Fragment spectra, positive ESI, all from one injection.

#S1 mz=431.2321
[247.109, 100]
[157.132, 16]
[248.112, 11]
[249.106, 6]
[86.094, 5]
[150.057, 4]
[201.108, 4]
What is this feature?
[M+H]+ of C19H34N4O5S; a weak lead is CCC(C)C(NC(=O)C(C)N)C(=O)N1CCCC1C(=O)NC(CCSC)C(=O)O or something close to it. Likely class: Polypeptides. RT 3.2 min.
Chance of each structure for C19H34N4O5S [M+H]+: 0.35 CCC(C)C(NC(=O)C(C)N)C(=O)N1CCCC1C(=O)NC(CCSC)C(=O)O | 0.18 CSCCC(NC(=O)C1CCCN1C(=O)C(CC(C)C)NC(=O)C(C)N)C(=O)O | 0.47 not listed

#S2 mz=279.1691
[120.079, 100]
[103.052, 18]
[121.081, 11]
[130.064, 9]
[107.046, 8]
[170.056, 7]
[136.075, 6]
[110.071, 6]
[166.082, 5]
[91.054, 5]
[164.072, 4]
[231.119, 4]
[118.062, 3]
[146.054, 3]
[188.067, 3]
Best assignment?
[M+H]+ of C15H22N2O3; a weak lead is 2-[[(2S)-2-amino-3-phenylpropanoyl]amino]hexanoic acid, CCCCC(NC(=O)C(N)Cc1ccccc1)C(=O)O or something close to it. Likely class: Carboxylic acids and derivatives. RT 3.3 min.

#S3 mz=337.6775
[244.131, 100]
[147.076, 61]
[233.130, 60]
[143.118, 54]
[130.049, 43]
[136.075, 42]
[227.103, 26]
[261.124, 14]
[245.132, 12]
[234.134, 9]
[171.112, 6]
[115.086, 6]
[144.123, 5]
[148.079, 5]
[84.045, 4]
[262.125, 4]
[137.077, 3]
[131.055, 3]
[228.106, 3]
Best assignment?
Low-mass fragments fit 130.049 C5H8NO3+, 115.086 C5H11N2O+. Formula: undetermined. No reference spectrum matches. RT 3.0 min.

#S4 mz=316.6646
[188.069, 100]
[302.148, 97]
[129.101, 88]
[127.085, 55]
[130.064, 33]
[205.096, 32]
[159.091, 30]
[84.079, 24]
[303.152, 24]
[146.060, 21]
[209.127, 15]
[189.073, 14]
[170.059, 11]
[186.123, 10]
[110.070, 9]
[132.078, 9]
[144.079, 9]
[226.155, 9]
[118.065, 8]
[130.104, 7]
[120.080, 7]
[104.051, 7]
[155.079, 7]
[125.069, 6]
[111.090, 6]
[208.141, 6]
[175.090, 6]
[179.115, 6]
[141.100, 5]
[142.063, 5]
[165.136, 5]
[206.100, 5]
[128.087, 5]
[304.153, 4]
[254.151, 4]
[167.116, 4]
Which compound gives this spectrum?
Low-mass fragments fit 84.079 C5H10N+. Commonly read as 84.079 (lysine or pipecolate immonium), though other structures fit. Formula: undetermined. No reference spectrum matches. RT 3.2 min.

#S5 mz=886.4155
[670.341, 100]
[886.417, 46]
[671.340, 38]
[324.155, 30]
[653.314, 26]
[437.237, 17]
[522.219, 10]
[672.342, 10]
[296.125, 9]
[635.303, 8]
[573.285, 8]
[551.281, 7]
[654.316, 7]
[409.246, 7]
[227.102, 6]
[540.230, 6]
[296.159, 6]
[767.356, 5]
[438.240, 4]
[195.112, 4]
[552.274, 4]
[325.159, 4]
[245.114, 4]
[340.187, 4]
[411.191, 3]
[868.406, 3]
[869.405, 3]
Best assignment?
C37H60N9O16+; most likely C37H59N9O16 as [M+H]+. No structure assigned. RT 3.1 min.

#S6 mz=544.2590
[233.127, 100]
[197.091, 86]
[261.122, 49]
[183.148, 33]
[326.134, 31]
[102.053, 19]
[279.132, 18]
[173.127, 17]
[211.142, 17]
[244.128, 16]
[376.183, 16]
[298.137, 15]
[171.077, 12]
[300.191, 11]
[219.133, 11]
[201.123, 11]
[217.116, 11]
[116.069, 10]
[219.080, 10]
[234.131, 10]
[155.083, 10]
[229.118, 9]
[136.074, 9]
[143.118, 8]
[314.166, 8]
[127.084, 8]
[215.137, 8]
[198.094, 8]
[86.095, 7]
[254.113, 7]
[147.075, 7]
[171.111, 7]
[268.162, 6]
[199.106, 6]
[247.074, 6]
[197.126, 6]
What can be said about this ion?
Low-mass fragments fit 147.075 C5H11N2O3+, 143.118 C7H15N2O+, 116.069 C5H10NO2+, 102.053 C4H8NO2+, 86.095 C5H12N+. Formula: undetermined. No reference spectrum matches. RT 3.3 min.

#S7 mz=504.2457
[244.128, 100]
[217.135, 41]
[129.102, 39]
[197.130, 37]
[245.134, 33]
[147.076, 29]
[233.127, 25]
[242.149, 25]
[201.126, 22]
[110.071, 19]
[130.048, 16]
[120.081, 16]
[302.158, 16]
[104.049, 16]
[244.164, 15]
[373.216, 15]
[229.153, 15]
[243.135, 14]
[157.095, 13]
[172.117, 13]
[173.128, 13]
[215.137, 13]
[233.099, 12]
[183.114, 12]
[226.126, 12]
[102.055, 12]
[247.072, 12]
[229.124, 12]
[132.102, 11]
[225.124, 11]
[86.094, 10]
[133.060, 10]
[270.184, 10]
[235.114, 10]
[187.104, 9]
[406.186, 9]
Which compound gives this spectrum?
Tentative composition C24H34N5O7+. This spectrum alone may not be enough to confirm it. RT 3.0 min.
Chance of each structure for C24H33N5O7 [M+H]+: 0.10 NC(=O)CCC(NC(=O)C1CCCN1C(=O)C(Cc1ccc(O)cc1)NC(=O)C1CCCN1)C(=O)O (in silico) | 0.90 not listed

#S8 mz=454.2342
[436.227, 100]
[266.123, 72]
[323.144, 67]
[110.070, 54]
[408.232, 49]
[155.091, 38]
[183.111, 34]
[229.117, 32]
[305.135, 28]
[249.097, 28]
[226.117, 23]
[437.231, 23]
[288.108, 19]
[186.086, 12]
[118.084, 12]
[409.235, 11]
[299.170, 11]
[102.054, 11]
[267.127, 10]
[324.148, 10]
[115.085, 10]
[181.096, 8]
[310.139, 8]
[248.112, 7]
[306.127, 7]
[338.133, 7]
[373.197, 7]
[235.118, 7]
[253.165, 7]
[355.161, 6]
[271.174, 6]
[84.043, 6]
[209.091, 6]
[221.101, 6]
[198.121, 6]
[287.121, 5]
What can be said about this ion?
Low-mass fragments fit 118.084 C5H12NO2+, 115.085 C5H11N2O+, 102.054 C4H8NO2+. Formula: undetermined. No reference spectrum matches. RT 3.1 min.

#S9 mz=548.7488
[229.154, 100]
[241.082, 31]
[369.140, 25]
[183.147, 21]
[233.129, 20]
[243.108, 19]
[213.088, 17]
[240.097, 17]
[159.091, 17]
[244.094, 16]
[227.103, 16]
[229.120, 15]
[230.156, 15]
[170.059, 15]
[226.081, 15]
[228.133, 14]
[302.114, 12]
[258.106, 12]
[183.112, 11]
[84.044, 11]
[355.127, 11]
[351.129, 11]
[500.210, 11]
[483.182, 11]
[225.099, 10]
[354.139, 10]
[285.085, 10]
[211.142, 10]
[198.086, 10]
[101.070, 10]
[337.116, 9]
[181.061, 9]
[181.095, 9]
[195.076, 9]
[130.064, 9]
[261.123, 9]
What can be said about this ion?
Low-mass fragments fit 101.070 C4H9N2O+, 84.044 C4H6NO+. Formula: undetermined. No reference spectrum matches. RT 3.2 min.

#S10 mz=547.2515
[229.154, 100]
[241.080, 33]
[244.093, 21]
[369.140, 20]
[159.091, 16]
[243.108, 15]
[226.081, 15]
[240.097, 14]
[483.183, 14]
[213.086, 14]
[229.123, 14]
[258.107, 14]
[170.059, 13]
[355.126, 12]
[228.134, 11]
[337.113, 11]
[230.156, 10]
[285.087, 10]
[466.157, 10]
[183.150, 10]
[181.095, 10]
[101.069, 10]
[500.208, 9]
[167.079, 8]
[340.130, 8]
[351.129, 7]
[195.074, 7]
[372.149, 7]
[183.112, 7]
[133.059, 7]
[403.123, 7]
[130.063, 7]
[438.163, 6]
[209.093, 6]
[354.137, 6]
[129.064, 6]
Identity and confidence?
C25H35N6O8+; most likely C25H34N6O8 as [M+H]+. No structure assigned. Likely class: Polypeptides. This scan alone may not settle the call. RT 3.1 min.
Chance of each structure for C25H34N6O8 [M+H]+: 0.19 CC(C)C(NC(=O)C(CCC(N)=O)NC(=O)C(CC(=O)O)NC(=O)C(N)Cc1c[nH]c2ccccc12)C(=O)O (in silico) | 0.81 not listed

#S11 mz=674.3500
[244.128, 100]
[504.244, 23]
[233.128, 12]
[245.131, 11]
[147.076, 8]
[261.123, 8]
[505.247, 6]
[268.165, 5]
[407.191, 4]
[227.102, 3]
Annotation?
[M+H]+ of C32H47N7O9; a weak lead is CC(N)C(=O)NC(C(=O)N1CCCC1C(=O)NC(Cc1ccc(O)cc1)C(=O)N1CCCC1C(=O)NC(CCC(N)=O)C(=O)O)C(C)C or something close to it. RT 2.9 min.
Chance of each structure for C32H47N7O9 [M+H]+: 0.51 CC(N)C(=O)NC(C(=O)N1CCCC1C(=O)NC(Cc1ccc(O)cc1)C(=O)N1CCCC1C(=O)NC(CCC(N)=O)C(=O)O)C(C)C | 0.49 not listed

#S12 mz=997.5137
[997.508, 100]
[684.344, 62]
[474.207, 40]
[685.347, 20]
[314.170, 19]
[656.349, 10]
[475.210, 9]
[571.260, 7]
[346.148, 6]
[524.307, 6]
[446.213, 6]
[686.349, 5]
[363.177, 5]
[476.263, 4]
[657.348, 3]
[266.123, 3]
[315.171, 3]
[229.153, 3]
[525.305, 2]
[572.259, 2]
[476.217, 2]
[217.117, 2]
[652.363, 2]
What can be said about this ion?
C46H69N12O13+; most likely C46H68N12O13 as [M+H]+. No structure assigned. RT 3.3 min.
Chance of each structure for C46H68N12O13 [M+H]+: 0.08 CC(C)CC(NC(=O)C1CCCN1C(=O)C(CCC(N)=O)NC(=O)C(Cc1cnc[nH]1)NC(=O)C1CCCN1C(=O)C1CCC(=O)N1)C(=O)N1CCCC1C(=O)N1CCCC1C(=O)NC(C(=O)O)C(C)O (in silico) | 0.03 CCC(C)C(NC(=O)C1CCCN1C(=O)C(CCC(N)=O)NC(=O)C(Cc1cnc[nH]1)NC(=O)C1CCCN1C(=O)C1CCC(=O)N1)C(=O)N1CCCC1C(=O)N1CCCC1C(=O)NC(C(=O)O)C(C)O (in silico) | 0.89 not listed

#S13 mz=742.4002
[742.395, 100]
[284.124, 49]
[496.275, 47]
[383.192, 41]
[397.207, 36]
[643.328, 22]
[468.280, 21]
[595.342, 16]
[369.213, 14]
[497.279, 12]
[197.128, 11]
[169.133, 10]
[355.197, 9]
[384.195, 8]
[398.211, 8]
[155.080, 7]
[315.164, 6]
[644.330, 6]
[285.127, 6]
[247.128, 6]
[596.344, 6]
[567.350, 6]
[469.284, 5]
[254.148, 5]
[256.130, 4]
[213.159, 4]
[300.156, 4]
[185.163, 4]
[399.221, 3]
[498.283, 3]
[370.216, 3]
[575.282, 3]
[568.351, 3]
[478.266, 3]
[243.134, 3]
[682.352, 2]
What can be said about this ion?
[M+H]+ of C33H55N7O12; a weak lead is CCC(C)C(NC(=O)C(CCC(=O)O)NC(=O)CNC(=O)C1CCCN1C(=O)C(N)C(C)C)C(=O)NC(C(=O)NC(CCC(=O)O)C(=O)O)C(C)C or something close to it. RT 3.3 min.
Chance of each structure for C33H55N7O12 [M+H]+: 0.62 CCC(C)C(NC(=O)C(CCC(=O)O)NC(=O)CNC(=O)C1CCCN1C(=O)C(N)C(C)C)C(=O)NC(C(=O)NC(CCC(=O)O)C(=O)O)C(C)C | 0.03 CC(C)CC(NC(=O)C(CCC(=O)O)NC(=O)CNC(=O)C1CCCN1C(=O)C(N)C(C)C)C(=O)NC(C(=O)NC(CCC(=O)O)C(=O)O)C(C)C (in silico) | 0.35 not listed

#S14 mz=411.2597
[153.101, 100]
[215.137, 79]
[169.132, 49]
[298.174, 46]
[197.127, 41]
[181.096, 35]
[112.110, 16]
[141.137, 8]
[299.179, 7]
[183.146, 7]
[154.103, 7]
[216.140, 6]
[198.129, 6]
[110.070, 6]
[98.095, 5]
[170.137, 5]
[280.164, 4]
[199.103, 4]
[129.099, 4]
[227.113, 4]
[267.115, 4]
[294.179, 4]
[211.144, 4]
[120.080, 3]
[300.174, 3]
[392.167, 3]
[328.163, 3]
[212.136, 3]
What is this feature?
C20H35N4O5+; most likely C20H34N4O5 as [M+H]+. No structure assigned. RT 3.2 min.

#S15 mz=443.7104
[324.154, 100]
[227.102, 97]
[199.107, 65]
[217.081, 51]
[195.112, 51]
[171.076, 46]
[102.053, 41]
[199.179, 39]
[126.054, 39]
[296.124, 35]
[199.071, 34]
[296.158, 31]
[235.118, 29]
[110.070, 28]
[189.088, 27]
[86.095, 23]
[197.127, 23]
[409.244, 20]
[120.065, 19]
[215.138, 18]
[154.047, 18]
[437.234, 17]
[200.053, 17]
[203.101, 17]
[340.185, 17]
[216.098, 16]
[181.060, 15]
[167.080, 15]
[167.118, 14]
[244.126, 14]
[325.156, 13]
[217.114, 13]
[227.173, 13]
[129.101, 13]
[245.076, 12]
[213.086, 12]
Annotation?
Low-mass fragments fit 120.065 C4H10NO3+, 102.053 C4H8NO2+, 86.095 C5H12N+. Commonly read as 86.095 (leucine or isoleucine immonium), though other structures fit. Formula: undetermined. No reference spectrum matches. RT 3.1 min.

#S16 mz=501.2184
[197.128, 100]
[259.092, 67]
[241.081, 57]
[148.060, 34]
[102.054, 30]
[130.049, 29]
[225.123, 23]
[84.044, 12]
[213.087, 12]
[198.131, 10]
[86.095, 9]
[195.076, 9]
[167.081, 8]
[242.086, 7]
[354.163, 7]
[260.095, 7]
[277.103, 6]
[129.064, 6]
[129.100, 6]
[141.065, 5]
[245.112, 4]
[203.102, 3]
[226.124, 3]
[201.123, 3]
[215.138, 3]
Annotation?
C21H33N4O10+; most likely C21H32N4O10 as [M+H]+. No structure assigned. Likely class: Polypeptides. RT 2.9 min.
Chance of each structure for C21H32N4O10 [M+H]+: 0.08 CC(C)CC(NC(=O)C1CCC(=O)N1)C(=O)NC(CCC(=O)O)C(=O)NC(CCC(=O)O)C(=O)O (in silico) | 0.07 CCC(C)C(NC(=O)C1CCC(=O)N1)C(=O)NC(CCC(=O)O)C(=O)NC(CCC(=O)O)C(=O)O (in silico) | 0.85 not listed

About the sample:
Species: Staphylococcus aureus
MS platform: impact
Study design: Untargeted LC-MS/MS metabolomics of Staphylococcus aureus strains grown in liquid culture in two media, CA-MHB and RPMI with 10% LB. Cultures were sampled at several time points across growth, which supports comparisons of medium and strain.
Sample metadata: strain: LAC; method: positive polarity, MS2; time: 0.5 h; medium: CA-MHB
Data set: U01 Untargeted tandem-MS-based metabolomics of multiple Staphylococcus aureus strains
